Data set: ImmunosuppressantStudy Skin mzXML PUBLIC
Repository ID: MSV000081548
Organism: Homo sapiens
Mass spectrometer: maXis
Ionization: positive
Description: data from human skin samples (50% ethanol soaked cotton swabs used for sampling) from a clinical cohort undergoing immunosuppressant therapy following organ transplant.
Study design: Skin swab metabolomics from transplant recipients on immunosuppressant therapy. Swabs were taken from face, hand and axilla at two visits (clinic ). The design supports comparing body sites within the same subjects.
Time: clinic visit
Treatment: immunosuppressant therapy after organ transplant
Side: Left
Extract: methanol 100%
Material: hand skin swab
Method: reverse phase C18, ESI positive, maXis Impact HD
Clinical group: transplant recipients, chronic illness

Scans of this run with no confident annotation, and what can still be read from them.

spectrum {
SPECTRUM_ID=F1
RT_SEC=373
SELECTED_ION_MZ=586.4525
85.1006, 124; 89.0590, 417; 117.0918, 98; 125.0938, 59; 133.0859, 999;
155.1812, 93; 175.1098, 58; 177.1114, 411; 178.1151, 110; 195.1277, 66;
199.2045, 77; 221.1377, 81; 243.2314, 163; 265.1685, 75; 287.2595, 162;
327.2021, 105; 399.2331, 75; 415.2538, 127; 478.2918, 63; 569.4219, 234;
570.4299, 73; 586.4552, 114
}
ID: Tentatively CCCCCCCCCCCOCCOCCOCCOCCOCCOCCOCCOCCOCCO or a related isomer (C29H60O10, [M+NH4]+). Likely class: Organooxygen compounds.
Chance of each structure for C29H60O10 [M+NH4]+: CCCCCCCCCCCOCCOCCOCCOCCOCCOCCOCCOCCOCCO 0.62 | none of these 0.38
Fragment ions: 85.1006 C6H13+ | 89.0590 C4H9O2+ | 117.0918 C6H13O2+ | 133.0859 C6H13O3+ | 177.1114 C8H17O4+ | 199.2045 C13H27O+ | 221.1377 C10H21O5+ | 243.2314 C15H31O2+ | 287.2595 C17H35O3+ | 327.2021 C14H31O8+ | 415.2538 C18H39O10+ | 586.4552 C29H64NO10+ precursor

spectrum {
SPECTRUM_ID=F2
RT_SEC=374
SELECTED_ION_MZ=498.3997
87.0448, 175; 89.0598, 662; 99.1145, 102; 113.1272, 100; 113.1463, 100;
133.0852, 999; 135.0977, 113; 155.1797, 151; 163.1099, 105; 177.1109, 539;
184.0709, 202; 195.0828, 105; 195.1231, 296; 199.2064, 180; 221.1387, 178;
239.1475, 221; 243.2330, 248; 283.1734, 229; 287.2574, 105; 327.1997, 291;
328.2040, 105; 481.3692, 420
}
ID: Ion C25H56NO8+, likely [M+NH4]+ of C25H52O8; structure open.
Chance of each structure for C25H52O8 [M+NH4]+: CCCCCCCCCCCOCCOCCOCCOCCOCCOCCOCCO 0.38 | CCCCCCCCCCCCOCC(O)COCCOCCOCCOCCOCCO 0.09 | none of these 0.53
Fragment ions: 87.0448 C4H7O2+ | 89.0598 C4H9O2+ | 133.0852 C6H13O3+ | 155.1797 C11H23+ | 195.1231 C8H19O5+ | 199.2064 C13H27O+ | 221.1387 C10H21O5+ | 239.1475 C10H23O6+ | 243.2330 C15H31O2+ | 283.1734 C12H27O7+ | 327.1997 C14H31O8+

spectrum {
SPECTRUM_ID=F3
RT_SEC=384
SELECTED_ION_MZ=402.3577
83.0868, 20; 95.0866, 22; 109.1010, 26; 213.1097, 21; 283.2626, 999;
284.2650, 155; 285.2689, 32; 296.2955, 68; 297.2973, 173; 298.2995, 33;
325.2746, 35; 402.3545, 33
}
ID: Tentatively 2-hexadecanoyloxyethyl-bis(2-hydroxyethyl)-methylazanium, CCCCCCCCCCCCCCCC(=O)OCC[N+](C)(CCO)CCO or a related isomer (C23H48NO4, [M]+).
Chance of each structure: 2-hexadecanoyloxyethyl-bis(2-hydroxyethyl)-methylazanium, CCCCCCCCCCCCCCCC(=O)OCC[N+](C)(CCO)CCO as [M]+ 0.67 | 2-[2-[2-(methylamino)ethoxy]ethoxy]ethyl hexadecanoate, CCCCCCCCCCCCCCCC(=O)OCCOCCOCCNC as [M+H]+ 0.03 | none of these 0.30
Fragment ions: 283.2626 C18H35O2+ | 296.2955 C19H38NO+ | 402.3545 C23H48NO4+ precursor

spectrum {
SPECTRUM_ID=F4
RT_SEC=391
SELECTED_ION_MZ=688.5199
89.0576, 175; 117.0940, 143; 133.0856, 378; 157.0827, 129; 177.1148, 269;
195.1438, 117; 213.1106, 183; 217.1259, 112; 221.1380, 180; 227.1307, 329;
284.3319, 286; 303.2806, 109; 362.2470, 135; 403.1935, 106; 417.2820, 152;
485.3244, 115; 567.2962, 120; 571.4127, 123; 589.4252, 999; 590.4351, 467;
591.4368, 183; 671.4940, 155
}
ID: The ion is C34H74NO12+. A better scan would help confirm this.

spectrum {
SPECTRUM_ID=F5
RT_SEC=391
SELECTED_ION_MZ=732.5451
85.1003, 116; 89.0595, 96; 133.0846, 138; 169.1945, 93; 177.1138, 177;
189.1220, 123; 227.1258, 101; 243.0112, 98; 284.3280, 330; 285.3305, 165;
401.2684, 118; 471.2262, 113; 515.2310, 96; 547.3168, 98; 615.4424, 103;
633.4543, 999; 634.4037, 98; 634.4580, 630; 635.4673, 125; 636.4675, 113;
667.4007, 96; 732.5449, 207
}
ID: Best ion formula, uncertain: C36H78NO13+. A better scan would help confirm this.

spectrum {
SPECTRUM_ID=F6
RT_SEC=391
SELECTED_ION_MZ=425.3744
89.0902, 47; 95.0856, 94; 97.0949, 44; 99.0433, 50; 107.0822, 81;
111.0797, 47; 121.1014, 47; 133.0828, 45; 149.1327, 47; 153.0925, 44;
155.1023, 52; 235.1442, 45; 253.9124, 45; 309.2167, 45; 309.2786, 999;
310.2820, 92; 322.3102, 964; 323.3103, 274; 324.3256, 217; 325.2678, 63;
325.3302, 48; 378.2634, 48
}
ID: Tentatively CCCCCCCCC=CCCCCCCCC(=O)NCCC[N+](C)(C)CC(=O)[O-] or a related isomer (C25H48N2O3, [M+H]+).
Chance of each structure for C25H48N2O3 [M+H]+: CCCCCCCCC=CCCCCCCCC(=O)NCCC[N+](C)(C)CC(=O)[O-] 0.53 | none of these 0.47
Fragment ions: 95.0856 C7H11+ | 99.0433 C5H7O2+ | 107.0822 C3H11N2O2+ | 111.0797 C7H11O+ | 121.1014 C9H13+ | 149.1327 C11H17+ | 309.2786 C20H37O2+ | 322.3102 C21H40NO+ | 324.3256 C21H42NO+

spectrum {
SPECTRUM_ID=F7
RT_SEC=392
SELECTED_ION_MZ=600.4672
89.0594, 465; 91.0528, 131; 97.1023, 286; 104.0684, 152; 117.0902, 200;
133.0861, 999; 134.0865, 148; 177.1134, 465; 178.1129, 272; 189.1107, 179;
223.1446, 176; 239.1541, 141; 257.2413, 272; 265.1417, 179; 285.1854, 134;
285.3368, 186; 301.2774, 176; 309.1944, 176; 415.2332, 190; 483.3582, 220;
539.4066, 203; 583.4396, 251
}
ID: The ion is C30H66NO10+. A better scan would help confirm this.

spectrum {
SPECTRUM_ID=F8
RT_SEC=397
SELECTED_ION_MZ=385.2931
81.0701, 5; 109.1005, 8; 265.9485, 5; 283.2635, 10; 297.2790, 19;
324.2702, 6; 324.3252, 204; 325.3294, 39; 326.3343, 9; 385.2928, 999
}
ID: Best ion formula, uncertain: C20H42NaO5+. This ion alone may not settle the call.

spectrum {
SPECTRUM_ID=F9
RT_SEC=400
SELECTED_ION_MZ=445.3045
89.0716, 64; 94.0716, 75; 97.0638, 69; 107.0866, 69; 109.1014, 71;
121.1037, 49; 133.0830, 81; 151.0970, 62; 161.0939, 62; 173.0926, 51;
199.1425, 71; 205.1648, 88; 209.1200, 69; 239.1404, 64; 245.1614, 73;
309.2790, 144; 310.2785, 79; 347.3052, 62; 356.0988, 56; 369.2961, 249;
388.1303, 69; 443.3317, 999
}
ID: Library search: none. No confident formula. Low-mass fragments fit 109.1014 C8H13+, 107.0866 C8H11+, 89.0716 C3H9N2O+.

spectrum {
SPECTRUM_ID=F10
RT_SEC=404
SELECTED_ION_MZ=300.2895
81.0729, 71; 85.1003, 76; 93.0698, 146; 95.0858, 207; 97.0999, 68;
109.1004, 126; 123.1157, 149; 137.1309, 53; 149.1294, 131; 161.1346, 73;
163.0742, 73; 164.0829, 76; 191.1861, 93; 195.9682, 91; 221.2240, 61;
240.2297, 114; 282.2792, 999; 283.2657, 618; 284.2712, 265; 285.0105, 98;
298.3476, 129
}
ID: Tentatively Palmitoylethanolamide, CCCCCCCCCCCCCCCC(=O)NCCO or a related isomer (C18H37NO2, [M+H]+). A better scan would help confirm this.
Chance of each structure for C18H37NO2 [M+H]+: Palmitoylethanolamide, CCCCCCCCCCCCCCCC(=O)NCCO 0.67 | N-(3-hydroxypropyl)pentadecanamide, CCCCCCCCCCCCCCC(=O)NCCCO 0.14 | none of these 0.19
Fragment ions: 85.1003 C6H13+ | 93.0698 C7H9+ | 95.0858 C7H11+ | 109.1004 C8H13+ | 282.2792 C18H36NO+ loss of H2O

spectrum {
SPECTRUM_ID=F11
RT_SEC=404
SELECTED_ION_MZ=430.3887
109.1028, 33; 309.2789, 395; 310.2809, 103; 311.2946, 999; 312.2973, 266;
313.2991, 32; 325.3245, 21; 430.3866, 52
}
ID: Tentatively bis(2-hydroxyethyl)-methyl-(2-octadecanoyloxyethyl)azanium, CCCCCCCCCCCCCCCCCC(=O)OCC[N+](C)(CCO)CCO or a related isomer (C25H52NO4, [M]+). A better scan would help confirm this.
Chance of each structure: bis(2-hydroxyethyl)-methyl-(2-octadecanoyloxyethyl)azanium, CCCCCCCCCCCCCCCCCC(=O)OCC[N+](C)(CCO)CCO as [M]+ 0.56 | 2-(2-prop-2-enoxyethoxy)ethyl octadecanoate, C=CCOCCOCCOC(=O)CCCCCCCCCCCCCCCCC as [M+NH4]+ 0.03 | 2-[2-[2-(methylamino)ethoxy]ethoxy]ethyl octadecanoate, CCCCCCCCCCCCCCCCCC(=O)OCCOCCOCCNC as [M+H]+ 0.03 | none of these 0.38
Fragment ions: 311.2946 C20H39O2+ | 430.3866 C25H52NO4+ precursor

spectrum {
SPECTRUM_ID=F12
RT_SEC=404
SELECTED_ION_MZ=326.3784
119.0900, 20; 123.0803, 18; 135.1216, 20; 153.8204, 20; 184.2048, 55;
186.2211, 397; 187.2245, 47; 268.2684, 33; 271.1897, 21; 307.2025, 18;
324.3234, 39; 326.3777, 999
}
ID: Tentatively Didecyl-dimethylammonium, CCCCCCCCCC[N+](C)(C)CCCCCCCCCC or a related isomer (C22H48N, [M]+).
Chance of each structure for C22H48N [M]+: Didecyl-dimethylammonium, CCCCCCCCCC[N+](C)(C)CCCCCCCCCC 0.65 | none of these 0.35
Fragment ions: 186.2211 C12H28N+ | 326.3777 C22H48N+ precursor

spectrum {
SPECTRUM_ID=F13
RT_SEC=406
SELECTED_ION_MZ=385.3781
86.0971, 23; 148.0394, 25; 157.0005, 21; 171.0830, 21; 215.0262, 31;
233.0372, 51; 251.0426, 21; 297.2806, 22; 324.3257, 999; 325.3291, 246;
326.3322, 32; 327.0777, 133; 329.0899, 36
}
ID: Tentatively N,N-dimethyl-3-(octadecanoylamino)propan-1-amine oxide, CCCCCCCCCCCCCCCCCC(=O)NCCC[N+](C)(C)[O-] or a related isomer (C23H48N2O2, [M+H]+). A better scan would help confirm this.
Chance of each structure for C23H48N2O2 [M+H]+: N,N-dimethyl-3-(octadecanoylamino)propan-1-amine oxide, CCCCCCCCCCCCCCCCCC(=O)NCCC[N+](C)(C)[O-] 0.52 | CC(C)CCCCCCCCCCCCCCC(=O)NCCC[N+](C)(C)[O-] 0.04 | none of these 0.44
Fragment ions: 324.3257 C21H42NO+ loss of C2H7NO

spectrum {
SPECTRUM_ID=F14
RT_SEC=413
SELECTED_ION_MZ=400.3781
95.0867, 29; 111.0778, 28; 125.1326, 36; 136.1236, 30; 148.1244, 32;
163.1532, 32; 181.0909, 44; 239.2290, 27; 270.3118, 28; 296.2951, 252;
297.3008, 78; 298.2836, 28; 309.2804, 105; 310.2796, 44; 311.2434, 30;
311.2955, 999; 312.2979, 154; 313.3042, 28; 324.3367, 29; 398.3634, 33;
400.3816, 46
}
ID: Best ion formula, uncertain: C24H50NO3+. A better scan would help confirm this.
Chance of each structure for C24H50NO3 [M]+: 2-hydroxyethyl-dimethyl-(2-octadecanoyloxyethyl)azanium, CCCCCCCCCCCCCCCCCC(=O)OCC[N+](C)(C)CCO 0.30 | none of these 0.70
Fragment ions: 296.2951 C19H38NO+ | 311.2955 C20H39O2+ loss of C4H11NO | 400.3816 C24H50NO3+ precursor

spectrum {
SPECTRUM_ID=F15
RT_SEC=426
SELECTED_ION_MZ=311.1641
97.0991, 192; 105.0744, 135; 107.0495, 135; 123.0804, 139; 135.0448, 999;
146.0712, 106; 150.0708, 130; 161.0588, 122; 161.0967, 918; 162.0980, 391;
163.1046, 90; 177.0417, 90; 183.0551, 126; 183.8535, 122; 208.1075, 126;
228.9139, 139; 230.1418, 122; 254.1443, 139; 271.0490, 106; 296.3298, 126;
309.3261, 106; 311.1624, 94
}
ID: Tentatively Avobenzone, COc1ccc(C(=O)CC(=O)c2ccc(C(C)(C)C)cc2)cc1 or a related isomer (C20H22O3, [M+H]+).
Chance of each structure for C20H22O3 [M+H]+: Avobenzone, COc1ccc(C(=O)CC(=O)c2ccc(C(C)(C)C)cc2)cc1 0.39 | 1-(4-tert-butylphenyl)-3-(3-methoxyphenyl)propane-1,3-dione, COc1cccc(C(=O)CC(=O)c2ccc(C(C)(C)C)cc2)c1 0.05 | none of these 0.56
Fragment ions: 107.0495 C7H7O+ | 123.0804 C8H11O+ | 135.0448 C8H7O2+ | 161.0588 C10H9O2+ | 161.0967 C11H13O+ | 311.1624 C20H23O3+ precursor

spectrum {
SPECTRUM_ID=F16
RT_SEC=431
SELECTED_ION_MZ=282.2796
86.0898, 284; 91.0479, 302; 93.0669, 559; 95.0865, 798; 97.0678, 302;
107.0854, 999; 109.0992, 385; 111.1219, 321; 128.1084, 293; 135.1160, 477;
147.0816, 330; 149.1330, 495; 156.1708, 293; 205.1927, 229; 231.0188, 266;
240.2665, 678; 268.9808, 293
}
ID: Best ion formula, uncertain: C18H36NO+.

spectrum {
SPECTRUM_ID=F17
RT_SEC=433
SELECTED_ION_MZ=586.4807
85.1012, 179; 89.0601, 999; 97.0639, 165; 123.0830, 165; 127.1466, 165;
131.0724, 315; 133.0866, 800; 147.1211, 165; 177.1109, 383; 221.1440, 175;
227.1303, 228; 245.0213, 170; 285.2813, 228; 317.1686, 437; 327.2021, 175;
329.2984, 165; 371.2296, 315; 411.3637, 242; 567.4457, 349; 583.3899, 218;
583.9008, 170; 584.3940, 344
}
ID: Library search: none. No confident formula. Low-mass fragments fit 133.0866 C6H13O3+, 89.0601 C4H9O2+, 85.1012 C6H13+. Often a marker: 133.0866 (polyethylene glycol unit), 89.0601 (polyethylene glycol unit); isomers are possible.

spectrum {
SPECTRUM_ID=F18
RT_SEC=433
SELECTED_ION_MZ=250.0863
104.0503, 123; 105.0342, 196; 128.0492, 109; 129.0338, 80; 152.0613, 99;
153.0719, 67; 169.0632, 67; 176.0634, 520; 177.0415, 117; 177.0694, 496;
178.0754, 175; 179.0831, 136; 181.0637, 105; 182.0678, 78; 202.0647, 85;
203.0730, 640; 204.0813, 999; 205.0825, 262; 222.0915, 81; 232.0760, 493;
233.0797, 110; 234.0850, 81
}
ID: [M+H]+ of C16H11NO2, probably 2-Cyano-3,3-diphenylacrylic acid, N#CC(C(=O)O)=C(c1ccccc1)c1ccccc1.
Chance of each structure for C16H11NO2 [M+H]+: 2-Cyano-3,3-diphenylacrylic acid, N#CC(C(=O)O)=C(c1ccccc1)c1ccccc1 0.89 | none of these 0.11
Fragment ions: 104.0503 C7H6N+ | 105.0342 C7H5O+ | 128.0492 C9H6N+ | 129.0338 C9H5O+ | 177.0694 C14H9+ loss of C2H3NO2 | 181.0637 C13H9O+ loss of C3H3NO | 202.0647 C15H8N+ loss of CH4O2 | 203.0730 C15H9N+• | 204.0813 C15H10N+ loss of CH2O2 | 222.0915 C15H12NO+ loss of CO | 232.0760 C16H10NO+ loss of H2O

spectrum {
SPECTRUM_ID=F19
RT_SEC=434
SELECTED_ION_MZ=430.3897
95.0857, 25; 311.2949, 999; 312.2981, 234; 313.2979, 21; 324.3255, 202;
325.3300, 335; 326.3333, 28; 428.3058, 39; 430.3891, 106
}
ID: Tentatively bis(2-hydroxyethyl)-methyl-(2-octadecanoyloxyethyl)azanium, CCCCCCCCCCCCCCCCCC(=O)OCC[N+](C)(CCO)CCO or a related isomer (C25H52NO4, [M]+).
Chance of each structure: bis(2-hydroxyethyl)-methyl-(2-octadecanoyloxyethyl)azanium, CCCCCCCCCCCCCCCCCC(=O)OCC[N+](C)(CCO)CCO as [M]+ 0.57 | 2-(2-prop-2-enoxyethoxy)ethyl octadecanoate, C=CCOCCOCCOC(=O)CCCCCCCCCCCCCCCCC as [M+NH4]+ 0.04 | 2-[2-[2-(methylamino)ethoxy]ethoxy]ethyl octadecanoate, CCCCCCCCCCCCCCCCCC(=O)OCCOCCOCCNC as [M+H]+ 0.03 | none of these 0.36
Fragment ions: 311.2949 C20H39O2+ | 324.3255 C21H42NO+ | 430.3891 C25H52NO4+ precursor

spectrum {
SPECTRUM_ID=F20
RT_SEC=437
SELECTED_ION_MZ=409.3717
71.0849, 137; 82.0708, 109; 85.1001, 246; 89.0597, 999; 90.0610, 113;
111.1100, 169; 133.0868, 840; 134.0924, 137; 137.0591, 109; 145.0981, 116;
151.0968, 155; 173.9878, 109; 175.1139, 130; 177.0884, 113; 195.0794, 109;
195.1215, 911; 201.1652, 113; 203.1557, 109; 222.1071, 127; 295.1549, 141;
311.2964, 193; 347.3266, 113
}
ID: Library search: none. No confident formula. Low-mass fragments fit 133.0868 C6H13O3+, 89.0597 C4H9O2+, 71.0849 C5H11+. Often a marker: 133.0868 (polyethylene glycol unit), 89.0597 (polyethylene glycol unit); isomers are possible.

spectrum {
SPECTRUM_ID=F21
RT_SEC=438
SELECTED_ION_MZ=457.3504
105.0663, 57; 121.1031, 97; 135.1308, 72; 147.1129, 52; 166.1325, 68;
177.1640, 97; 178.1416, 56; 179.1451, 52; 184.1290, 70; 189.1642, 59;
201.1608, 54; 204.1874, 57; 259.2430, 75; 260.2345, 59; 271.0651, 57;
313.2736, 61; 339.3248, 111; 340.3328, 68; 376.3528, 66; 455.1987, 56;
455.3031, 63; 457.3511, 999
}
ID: Best ion formula, uncertain: C24H50NaO6+. This ion alone may not settle the call.

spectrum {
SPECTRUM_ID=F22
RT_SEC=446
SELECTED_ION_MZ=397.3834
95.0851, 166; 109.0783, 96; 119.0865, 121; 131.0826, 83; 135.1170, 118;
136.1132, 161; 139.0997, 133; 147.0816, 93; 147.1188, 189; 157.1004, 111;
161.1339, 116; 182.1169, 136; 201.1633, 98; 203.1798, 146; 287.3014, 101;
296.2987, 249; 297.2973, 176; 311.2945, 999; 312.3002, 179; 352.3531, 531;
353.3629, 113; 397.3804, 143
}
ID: Best ion formula, uncertain: C29H49+. A better scan would help confirm this. Some main peaks are unassigned, so the spectrum may be mixed.
